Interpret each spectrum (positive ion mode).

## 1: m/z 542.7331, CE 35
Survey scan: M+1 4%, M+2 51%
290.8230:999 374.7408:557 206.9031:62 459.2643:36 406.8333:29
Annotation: Reads as inorganic or metal-containing ion. Estimated probability 0.65. Elutes at 10.7 min.

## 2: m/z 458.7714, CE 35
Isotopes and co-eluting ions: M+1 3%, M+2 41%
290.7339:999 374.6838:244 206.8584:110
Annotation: Reads as inorganic or metal-containing ion. A better scan would help confirm this. Estimated probability 0.77. Elutes at 10.7 min.

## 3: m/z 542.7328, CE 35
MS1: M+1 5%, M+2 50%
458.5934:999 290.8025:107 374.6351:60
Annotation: Reads as inorganic or metal-containing ion. A better scan would help confirm this. Estimated probability 0.78. Elutes at 10.7 min.

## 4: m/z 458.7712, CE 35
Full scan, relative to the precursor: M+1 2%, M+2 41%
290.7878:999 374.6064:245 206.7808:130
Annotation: Reads as inorganic or metal-containing ion. A better scan would help confirm this. Estimated probability 0.78. Elutes at 10.7 min.

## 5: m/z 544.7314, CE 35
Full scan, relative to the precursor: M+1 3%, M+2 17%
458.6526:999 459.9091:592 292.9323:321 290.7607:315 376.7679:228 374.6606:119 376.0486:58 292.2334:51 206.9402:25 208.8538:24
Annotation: Reads as inorganic or metal-containing ion. Estimated probability 0.65. Elutes at 10.7 min.

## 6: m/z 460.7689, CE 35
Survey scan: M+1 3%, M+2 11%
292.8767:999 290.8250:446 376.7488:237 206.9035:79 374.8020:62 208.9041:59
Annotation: Reads as inorganic or metal-containing ion. Estimated probability 0.65. Elutes at 10.8 min.

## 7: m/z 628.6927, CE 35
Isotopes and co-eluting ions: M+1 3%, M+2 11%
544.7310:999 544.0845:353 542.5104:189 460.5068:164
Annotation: Reads as inorganic or metal-containing ion. Estimated probability 0.65. Elutes at 10.8 min.

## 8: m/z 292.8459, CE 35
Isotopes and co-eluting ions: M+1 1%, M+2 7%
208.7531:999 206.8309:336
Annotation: Reads as inorganic or metal-containing ion. Estimated probability 0.65. Elutes at 10.8 min.

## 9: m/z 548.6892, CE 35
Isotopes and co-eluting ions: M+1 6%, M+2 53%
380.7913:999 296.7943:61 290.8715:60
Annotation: Reads as inorganic or metal-containing ion. Estimated probability 0.65. Elutes at 10.8 min.

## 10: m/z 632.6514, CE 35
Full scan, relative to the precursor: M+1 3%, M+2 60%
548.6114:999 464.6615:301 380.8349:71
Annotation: Reads as inorganic or metal-containing ion. Estimated probability 0.65. Elutes at 10.8 min.

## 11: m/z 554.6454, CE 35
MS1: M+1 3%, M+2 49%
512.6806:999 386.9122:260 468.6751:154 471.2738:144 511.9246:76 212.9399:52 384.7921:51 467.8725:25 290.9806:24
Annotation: Reads as inorganic or metal-containing ion. Estimated probability 0.65. Elutes at 10.9 min.

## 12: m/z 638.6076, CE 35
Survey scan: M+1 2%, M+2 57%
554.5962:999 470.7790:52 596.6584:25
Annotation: Reads as inorganic or metal-containing ion. Estimated probability 0.65. Elutes at 10.9 min.

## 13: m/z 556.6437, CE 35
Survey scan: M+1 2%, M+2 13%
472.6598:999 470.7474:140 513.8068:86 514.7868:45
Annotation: Reads as inorganic or metal-containing ion. Estimated probability 0.65. Elutes at 11.0 min.

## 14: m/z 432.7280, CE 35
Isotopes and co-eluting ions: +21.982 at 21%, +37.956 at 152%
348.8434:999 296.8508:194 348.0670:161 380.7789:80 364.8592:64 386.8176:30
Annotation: Reads as inorganic or metal-containing ion. Estimated probability 0.65. Elutes at 11.0 min.

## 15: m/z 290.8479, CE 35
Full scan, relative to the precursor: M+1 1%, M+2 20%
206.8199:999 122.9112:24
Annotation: Reads as inorganic or metal-containing ion. A better scan would help confirm this. Estimated probability 0.78. Elutes at 11.0 min.

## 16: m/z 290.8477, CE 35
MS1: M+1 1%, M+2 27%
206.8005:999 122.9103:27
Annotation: Reads as inorganic or metal-containing ion. A better scan would help confirm this. Estimated probability 0.78. Elutes at 11.0 min.

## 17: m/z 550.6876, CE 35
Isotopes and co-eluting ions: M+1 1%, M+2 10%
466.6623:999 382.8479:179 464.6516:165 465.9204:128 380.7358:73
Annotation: Reads as inorganic or metal-containing ion. Estimated probability 0.65. Elutes at 11.1 min.

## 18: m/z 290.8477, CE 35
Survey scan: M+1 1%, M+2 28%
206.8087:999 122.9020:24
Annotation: Reads as inorganic or metal-containing ion. A better scan would help confirm this. Estimated probability 0.78. Elutes at 11.1 min.

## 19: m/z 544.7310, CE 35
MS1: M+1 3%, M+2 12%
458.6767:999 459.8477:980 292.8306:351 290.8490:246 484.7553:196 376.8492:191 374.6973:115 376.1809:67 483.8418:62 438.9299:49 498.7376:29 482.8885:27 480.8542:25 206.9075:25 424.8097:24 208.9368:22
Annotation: Reads as inorganic or metal-containing ion. Estimated probability 0.65. Elutes at 11.1 min.

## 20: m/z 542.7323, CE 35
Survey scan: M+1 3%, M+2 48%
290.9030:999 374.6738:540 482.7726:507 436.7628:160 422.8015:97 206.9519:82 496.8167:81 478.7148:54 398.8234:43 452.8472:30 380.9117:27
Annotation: Reads as inorganic or metal-containing ion. Estimated probability 0.65. Elutes at 11.1 min.

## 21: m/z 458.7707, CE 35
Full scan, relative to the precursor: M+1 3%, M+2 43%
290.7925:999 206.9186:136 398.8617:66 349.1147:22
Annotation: Reads as inorganic or metal-containing ion. Estimated probability 0.80. Elutes at 11.2 min.

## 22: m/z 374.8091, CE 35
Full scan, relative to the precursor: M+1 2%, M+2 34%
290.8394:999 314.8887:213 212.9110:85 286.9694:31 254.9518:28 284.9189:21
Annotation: Reads as inorganic or metal-containing ion. Estimated probability 0.65. Elutes at 11.2 min.

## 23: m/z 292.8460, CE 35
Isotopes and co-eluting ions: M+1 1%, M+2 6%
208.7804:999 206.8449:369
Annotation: Reads as inorganic or metal-containing ion. A better scan would help confirm this. Estimated probability 0.78. Elutes at 11.2 min.

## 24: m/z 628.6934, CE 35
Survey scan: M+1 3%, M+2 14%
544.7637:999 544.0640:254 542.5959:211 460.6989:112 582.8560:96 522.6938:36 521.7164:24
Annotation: Reads as inorganic or metal-containing ion. Estimated probability 0.65. Elutes at 11.2 min.

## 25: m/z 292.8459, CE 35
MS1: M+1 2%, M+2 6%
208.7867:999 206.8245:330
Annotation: Reads as inorganic or metal-containing ion. Estimated probability 0.65. Elutes at 11.2 min.

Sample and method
Listed for the study as a whole: Petroselinum crispum, blank sample
Acquired on: LTQ-FT (Thermo Fisher Scientific)
Sample: organism: Petroselinum crispum; cultivar: Paramount; tissue: shoot; treatment: cultivation shelf grown, 15N labeled
Dataset: LC-MS analysis of parsley
